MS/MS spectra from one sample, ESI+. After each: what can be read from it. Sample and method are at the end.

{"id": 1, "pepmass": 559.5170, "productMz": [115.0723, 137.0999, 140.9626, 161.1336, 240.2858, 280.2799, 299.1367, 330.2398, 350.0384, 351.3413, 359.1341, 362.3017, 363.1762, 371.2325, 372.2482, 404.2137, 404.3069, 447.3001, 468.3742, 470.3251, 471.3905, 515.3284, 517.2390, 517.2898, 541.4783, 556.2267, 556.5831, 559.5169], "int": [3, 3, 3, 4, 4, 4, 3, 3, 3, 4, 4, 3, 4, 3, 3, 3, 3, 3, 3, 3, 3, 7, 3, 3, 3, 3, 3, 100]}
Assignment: Tentative composition C34H68N2NaO2+. This ion alone may not settle the call. Retention 630 s.

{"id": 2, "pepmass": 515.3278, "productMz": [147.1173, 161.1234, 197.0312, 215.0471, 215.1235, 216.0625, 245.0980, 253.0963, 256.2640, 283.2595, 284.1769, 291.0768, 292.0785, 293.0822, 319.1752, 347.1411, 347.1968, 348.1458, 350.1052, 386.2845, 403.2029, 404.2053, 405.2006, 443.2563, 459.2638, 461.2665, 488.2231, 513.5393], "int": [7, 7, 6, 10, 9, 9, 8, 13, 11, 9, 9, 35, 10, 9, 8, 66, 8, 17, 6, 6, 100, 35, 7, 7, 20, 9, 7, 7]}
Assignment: Likely formula C31H47O4P ([M+H]+, ion C31H48O4P+). Confidence 0.82. Retention 574 s.
Peak formulas, by exact mass: m/z 147.1173 C11H15+; m/z 215.0471 C9H12O4P+; m/z 245.0980 C18H13O+; m/z 291.0768 C15H16O4P+; m/z 347.1411 C19H24O4P+ loss of C12H24; m/z 403.2029 C23H32O4P+ loss of C8H16; m/z 459.2638 C27H40O4P+ loss of C4H8
Structure candidates for C31H47O4P [M+H]+, most likely first: CC(=O)CP(=O)(Oc1ccc(C(C)(C)C)cc1C(C)(C)C)Oc1ccc(C(C)(C)C)cc1C(C)(C)C (in silico): 0.06; CC(C)(C)c1cc2c(c(C(C)(C)C)c1)OP(=O)(O)Oc1c(cc(C(C)(C)C)cc1C(C)(C)C)CCC2: 0.06; none of these: 0.88

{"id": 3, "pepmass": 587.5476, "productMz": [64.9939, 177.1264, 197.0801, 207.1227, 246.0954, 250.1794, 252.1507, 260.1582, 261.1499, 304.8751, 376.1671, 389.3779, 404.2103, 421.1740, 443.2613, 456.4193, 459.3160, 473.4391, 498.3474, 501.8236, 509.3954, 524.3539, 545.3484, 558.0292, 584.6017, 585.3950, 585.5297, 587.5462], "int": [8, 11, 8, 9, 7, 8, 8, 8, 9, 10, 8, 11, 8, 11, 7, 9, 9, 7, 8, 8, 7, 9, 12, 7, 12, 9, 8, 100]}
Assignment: Tentative composition C36H72N2NaO2+. This ion alone may not settle the call. Retention 617 s.

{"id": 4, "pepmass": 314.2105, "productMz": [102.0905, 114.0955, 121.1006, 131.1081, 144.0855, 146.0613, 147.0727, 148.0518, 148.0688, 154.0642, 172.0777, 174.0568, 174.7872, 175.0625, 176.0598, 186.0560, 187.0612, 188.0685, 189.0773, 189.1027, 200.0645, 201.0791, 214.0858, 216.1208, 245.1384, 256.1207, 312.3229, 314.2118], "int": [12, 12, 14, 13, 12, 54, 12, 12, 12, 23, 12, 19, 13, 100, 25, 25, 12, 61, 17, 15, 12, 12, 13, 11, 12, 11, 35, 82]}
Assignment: Likely formula C20H27NO2 ([M+H]+, ion C20H28NO2+). Confidence 0.77. Retention 600 s.
Peak formulas, by exact mass: m/z 102.0905 C5H12NO+; m/z 121.1006 C9H13+ loss of C11H15NO2; m/z 146.0613 C9H8NO+ loss of C11H20O; m/z 154.0642 C11H8N+ loss of C9H20O2; m/z 186.0560 C11H8NO2+ loss of C9H20; m/z 214.0858 C13H12NO2+ loss of C7H16; m/z 314.2118 C20H28NO2+ precursor
Structure candidates for C20H27NO2 [M+H]+, most likely first: 1-hydroxy-2-[(Z)-undec-4-enyl]quinolin-4-one, CCCCCCC=CCCCc1cc(=O)c2ccccc2n1O: 0.18; 1-methoxy-3-methyl-2-[(E)-non-2-enyl]quinolin-4-one, CCCCCCC=CCc1c(C)c(=O)c2ccccc2n1OC: 0.03; CCCCCCC=CCc1[nH]c2ccc(OC)cc2c(=O)c1C (in silico): 0.03; none of these: 0.76

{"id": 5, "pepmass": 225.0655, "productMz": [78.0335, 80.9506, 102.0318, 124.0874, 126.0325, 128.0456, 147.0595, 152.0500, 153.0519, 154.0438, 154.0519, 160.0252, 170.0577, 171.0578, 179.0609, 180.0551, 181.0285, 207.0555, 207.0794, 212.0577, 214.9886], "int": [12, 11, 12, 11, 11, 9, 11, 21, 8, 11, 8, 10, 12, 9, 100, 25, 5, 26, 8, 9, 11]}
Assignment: [M+H]+ of C13H8N2O2; a weak lead is phenazine-1-carboxylic acid, O=C(O)c1cccc2nc3ccccc3nc12 or something close to it. Class: Diazanaphthalenes. Confidence 0.67. Retention 612 s.
Peak formulas, by exact mass: m/z 78.0335 C5H4N+ loss of C8H5NO2; m/z 152.0500 C11H6N+ loss of C2H3NO2; m/z 179.0609 C12H7N2+ loss of CH2O2; m/z 207.0555 C13H7N2O+ loss of H2O
Structure candidates for C13H8N2O2 [M+H]+, most likely first: phenazine-1-carboxylic acid, O=C(O)c1cccc2nc3ccccc3nc12: 0.44; none of these: 0.56

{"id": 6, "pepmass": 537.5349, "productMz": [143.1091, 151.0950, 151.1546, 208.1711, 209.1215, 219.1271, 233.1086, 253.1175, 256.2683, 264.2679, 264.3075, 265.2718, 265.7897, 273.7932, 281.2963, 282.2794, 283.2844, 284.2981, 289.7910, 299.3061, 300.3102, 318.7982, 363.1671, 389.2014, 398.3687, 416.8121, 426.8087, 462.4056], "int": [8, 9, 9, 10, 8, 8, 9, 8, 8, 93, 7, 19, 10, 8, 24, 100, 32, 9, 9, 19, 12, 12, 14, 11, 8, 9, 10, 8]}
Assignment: Tentative composition C34H69N2O2+. Confidence 0.61. Retention 617 s.
Peak formulas, by exact mass: m/z 208.1711 C13H22NO+; m/z 264.2679 C18H34N+; m/z 281.2963 C18H37N2+; m/z 282.2794 C18H36NO+; m/z 299.3061 C18H39N2O+
Structure candidates for C34H68N2O2 [M+H]+, most likely first: N-[2-(hexadecanoylamino)ethyl]hexadecanamide, CCCCCCCCCCCCCCCC(=O)NCCNC(=O)CCCCCCCCCCCCCCC: 0.13; none of these: 0.87

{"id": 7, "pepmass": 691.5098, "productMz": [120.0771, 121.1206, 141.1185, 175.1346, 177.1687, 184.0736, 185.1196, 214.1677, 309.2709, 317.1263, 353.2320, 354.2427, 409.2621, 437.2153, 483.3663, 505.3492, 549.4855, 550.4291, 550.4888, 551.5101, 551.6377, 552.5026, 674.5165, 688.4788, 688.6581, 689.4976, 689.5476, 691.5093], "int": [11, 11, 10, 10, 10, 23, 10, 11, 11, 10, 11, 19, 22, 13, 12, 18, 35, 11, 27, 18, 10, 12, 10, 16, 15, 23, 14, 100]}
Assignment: Neutral losses: C2H8NO4P to 550.4888. Retention 578 s.

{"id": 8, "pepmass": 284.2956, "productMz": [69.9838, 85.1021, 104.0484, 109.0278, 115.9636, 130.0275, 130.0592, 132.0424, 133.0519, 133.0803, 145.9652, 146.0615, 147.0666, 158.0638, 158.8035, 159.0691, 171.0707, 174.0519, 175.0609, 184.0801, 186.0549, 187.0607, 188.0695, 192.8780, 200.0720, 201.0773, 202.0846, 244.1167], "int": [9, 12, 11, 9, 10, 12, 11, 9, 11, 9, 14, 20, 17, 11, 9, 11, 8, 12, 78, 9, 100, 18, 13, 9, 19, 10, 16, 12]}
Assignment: Tentative composition C18H38NO+. Much of the strong signal is not assigned to this ion. Retention 561 s.

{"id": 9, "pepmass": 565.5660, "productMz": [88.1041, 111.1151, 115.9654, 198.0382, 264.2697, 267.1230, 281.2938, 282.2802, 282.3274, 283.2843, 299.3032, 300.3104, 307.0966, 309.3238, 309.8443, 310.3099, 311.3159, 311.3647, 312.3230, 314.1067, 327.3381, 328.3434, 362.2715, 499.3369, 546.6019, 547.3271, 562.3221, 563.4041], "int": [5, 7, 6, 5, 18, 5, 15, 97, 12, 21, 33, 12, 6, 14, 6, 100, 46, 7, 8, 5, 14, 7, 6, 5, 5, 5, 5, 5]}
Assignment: [M+H]+ of C36H72N2O2; probably N-[2-(hexadecanoylamino)ethyl]octadecanamide, CCCCCCCCCCCCCCCCCC(=O)NCCNC(=O)CCCCCCCCCCCCCCC or a near isomer. Class: Fatty Acyls. Confidence 0.74. Retention 646 s.
Peak formulas, by exact mass: m/z 264.2697 C18H34N+; m/z 281.2938 C18H37N2+; m/z 282.2802 C18H36NO+; m/z 299.3032 C18H39N2O+; m/z 310.3099 C20H40NO+; m/z 311.3647 C22H47+; m/z 327.3381 C20H43N2O+
Structure candidates for C36H72N2O2 [M+H]+, most likely first: N-[2-(hexadecanoylamino)ethyl]octadecanamide, CCCCCCCCCCCCCCCCCC(=O)NCCNC(=O)CCCCCCCCCCCCCCC: 0.74; none of these: 0.26

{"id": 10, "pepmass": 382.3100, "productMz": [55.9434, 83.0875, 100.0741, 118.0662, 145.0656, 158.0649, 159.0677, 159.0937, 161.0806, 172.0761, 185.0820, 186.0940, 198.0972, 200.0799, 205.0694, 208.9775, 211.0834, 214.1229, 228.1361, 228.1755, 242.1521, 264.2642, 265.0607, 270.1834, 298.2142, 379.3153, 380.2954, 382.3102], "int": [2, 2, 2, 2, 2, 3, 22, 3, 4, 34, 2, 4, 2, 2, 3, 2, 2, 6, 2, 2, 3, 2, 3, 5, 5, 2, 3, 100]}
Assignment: Likely formula C26H39NO ([M+H]+, ion C26H40NO+). Class: Quinolines and derivatives. Confidence 0.74. Retention 528 s.
Peak formulas, by exact mass: m/z 118.0662 C8H8N+; m/z 145.0656 C10H9O+; m/z 172.0761 C11H10NO+; m/z 214.1229 C14H16NO+ loss of C12H24; m/z 228.1755 C16H22N+ loss of C10H18O; m/z 242.1521 C16H20NO+ loss of C10H20; m/z 270.1834 C18H24NO+ loss of C8H16; m/z 298.2142 C20H28NO+ loss of C6H12; m/z 382.3102 C26H40NO+ precursor
Structure candidates for C26H39NO [M+H]+, most likely first: 2-[(E)-dodec-1-enyl]-1-pentylquinolin-4-one, CCCCCCCCCCC=Cc1cc(=O)c2ccccc2n1CCCCC: 0.18; 1-propyl-2-[(E)-tetradec-1-enyl]quinolin-4-one, CCCCCCCCCCCCC=Cc1cc(=O)c2ccccc2n1CCC: 0.13; none of these: 0.69

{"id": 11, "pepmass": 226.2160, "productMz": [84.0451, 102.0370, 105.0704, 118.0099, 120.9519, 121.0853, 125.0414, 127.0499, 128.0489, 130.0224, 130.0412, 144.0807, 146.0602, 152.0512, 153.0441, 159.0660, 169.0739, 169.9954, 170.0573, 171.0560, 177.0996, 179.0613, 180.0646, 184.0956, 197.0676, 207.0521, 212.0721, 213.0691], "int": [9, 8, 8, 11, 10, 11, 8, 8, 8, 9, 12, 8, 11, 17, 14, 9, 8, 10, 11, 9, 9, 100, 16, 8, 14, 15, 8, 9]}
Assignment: Small ions: 84.0451 C4H6NO+. Retention 597 s.

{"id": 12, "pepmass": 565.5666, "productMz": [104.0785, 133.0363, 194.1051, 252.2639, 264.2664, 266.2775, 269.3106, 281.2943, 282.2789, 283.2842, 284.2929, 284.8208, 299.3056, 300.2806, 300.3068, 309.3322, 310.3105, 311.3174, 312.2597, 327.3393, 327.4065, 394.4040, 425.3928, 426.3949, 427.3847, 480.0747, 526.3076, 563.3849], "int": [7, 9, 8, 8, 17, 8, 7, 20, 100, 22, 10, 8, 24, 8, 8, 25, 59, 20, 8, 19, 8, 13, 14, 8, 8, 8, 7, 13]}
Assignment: [M+H]+ of C36H72N2O2; a weak lead is N-[2-(hexadecanoylamino)ethyl]octadecanamide, CCCCCCCCCCCCCCCCCC(=O)NCCNC(=O)CCCCCCCCCCCCCCC or something close to it. A better scan would help confirm this. Confidence 0.69. Retention 607 s.
Peak formulas, by exact mass: m/z 264.2664 C18H34N+; m/z 281.2943 C18H37N2+; m/z 282.2789 C18H36NO+; m/z 284.2929 C18H38NO+; m/z 299.3056 C18H39N2O+; m/z 310.3105 C20H40NO+; m/z 327.3393 C20H43N2O+; m/z 394.4040 C26H52NO+ loss of C10H21NO
Structure candidates for C36H72N2O2 [M+H]+, most likely first: N-[2-(hexadecanoylamino)ethyl]octadecanamide, CCCCCCCCCCCCCCCCCC(=O)NCCNC(=O)CCCCCCCCCCCCCCC: 0.69; none of these: 0.31

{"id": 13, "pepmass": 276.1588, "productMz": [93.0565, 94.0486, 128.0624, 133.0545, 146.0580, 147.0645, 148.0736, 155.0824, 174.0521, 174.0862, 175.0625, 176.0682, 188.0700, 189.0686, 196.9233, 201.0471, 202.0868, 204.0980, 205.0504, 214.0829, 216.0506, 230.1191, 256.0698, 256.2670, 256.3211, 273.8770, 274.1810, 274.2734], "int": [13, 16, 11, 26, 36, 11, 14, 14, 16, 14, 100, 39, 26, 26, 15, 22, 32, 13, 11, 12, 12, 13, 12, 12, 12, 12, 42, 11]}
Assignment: Likely formula C16H21NO3 ([M+H]+, ion C16H22NO3+). Much of the strong signal is not assigned to this ion. Retention 583 s.

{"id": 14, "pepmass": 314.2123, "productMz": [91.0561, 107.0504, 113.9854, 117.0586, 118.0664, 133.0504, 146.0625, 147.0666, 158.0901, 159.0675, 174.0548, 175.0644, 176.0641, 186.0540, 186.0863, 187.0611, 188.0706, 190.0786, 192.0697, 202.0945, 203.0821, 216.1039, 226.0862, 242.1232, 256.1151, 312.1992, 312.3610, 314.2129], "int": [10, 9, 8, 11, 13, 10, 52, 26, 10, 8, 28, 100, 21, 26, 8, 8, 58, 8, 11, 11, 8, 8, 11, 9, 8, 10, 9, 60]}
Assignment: Likely formula C20H27NO2 ([M+H]+, ion C20H28NO2+). Retention 565 s.

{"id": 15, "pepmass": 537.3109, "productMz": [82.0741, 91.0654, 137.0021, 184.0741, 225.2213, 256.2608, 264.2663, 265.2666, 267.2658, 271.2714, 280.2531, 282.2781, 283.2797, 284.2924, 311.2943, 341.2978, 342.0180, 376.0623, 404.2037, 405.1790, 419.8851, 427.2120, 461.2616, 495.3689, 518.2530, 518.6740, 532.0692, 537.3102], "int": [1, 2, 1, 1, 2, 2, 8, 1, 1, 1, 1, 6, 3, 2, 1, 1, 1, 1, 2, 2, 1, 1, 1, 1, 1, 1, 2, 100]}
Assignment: Tentative composition C33H42N2NaO3+. This ion alone may not settle the call. Retention 573 s.

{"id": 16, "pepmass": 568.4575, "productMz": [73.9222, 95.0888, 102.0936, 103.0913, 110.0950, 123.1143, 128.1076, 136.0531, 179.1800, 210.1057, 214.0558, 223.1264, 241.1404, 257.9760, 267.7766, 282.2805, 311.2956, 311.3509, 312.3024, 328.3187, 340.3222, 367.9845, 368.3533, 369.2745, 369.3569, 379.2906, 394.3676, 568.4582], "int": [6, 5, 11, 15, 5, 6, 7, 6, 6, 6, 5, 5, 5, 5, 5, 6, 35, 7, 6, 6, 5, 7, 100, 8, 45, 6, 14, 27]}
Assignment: Tentative composition C33H62NO6+. Confidence 0.54. Retention 516 s.
Peak formulas, by exact mass: m/z 128.1076 C7H14NO+; m/z 179.1800 C13H23+; m/z 282.2805 C18H36NO+; m/z 311.2956 C20H39O2+; m/z 328.3187 C20H42NO2+; m/z 340.3222 C21H42NO2+; m/z 368.3533 C23H46NO2+; m/z 394.3676 C25H48NO2+ loss of C8H14O4; m/z 568.4582 C33H62NO6+ precursor

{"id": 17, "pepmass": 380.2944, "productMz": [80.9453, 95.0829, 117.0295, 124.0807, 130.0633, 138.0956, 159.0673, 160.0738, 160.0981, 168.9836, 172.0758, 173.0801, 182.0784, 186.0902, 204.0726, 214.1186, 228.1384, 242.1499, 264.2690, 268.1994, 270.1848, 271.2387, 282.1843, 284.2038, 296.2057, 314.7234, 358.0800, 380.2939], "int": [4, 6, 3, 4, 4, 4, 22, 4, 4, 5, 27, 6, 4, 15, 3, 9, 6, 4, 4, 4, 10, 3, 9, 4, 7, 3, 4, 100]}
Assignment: Tentative composition C26H38NO+. Retention 495 s.

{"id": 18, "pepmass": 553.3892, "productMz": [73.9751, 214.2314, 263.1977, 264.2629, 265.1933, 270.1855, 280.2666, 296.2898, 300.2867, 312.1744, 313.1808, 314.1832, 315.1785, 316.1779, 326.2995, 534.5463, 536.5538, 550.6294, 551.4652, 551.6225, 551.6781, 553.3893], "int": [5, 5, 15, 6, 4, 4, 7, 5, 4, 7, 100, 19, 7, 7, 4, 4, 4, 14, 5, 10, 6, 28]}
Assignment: Tentative composition C30H58NaO5S+. A better scan would help confirm this. Confidence 0.69. Retention 659 s.
Peak formulas, by exact mass: m/z 263.1977 C15H28NaO2+; m/z 553.3893 C30H58NaO5S+ precursor
Structure candidates for C30H58O5S [M+Na]+, most likely first: Didodecyl 3,3'-sulphinylbispropionate, CCCCCCCCCCCCOC(=O)CC[S+]([O-])CCC(=O)OCCCCCCCCCCCC: 0.24; none of these: 0.76

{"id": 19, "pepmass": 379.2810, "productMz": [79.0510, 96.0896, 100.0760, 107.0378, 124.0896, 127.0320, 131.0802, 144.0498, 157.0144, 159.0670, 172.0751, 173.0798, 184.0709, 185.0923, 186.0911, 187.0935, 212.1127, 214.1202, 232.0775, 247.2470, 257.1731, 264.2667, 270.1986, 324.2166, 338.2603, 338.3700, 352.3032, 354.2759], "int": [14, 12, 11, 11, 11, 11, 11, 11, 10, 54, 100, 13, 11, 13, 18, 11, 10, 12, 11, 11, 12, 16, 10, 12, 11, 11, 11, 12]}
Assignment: Small ions: 131.0802 C5H11N2O2+. Retention 527 s.

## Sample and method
Source given for the study: Homo sapiens
Acquired on: maXis
Study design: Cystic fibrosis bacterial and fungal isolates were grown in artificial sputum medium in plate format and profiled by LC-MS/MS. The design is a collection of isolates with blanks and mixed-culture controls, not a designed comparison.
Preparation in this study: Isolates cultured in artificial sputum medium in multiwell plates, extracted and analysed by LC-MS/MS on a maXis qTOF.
Material: culture
Medium: artificial sputum medium
Study: CF Strains ASM Media
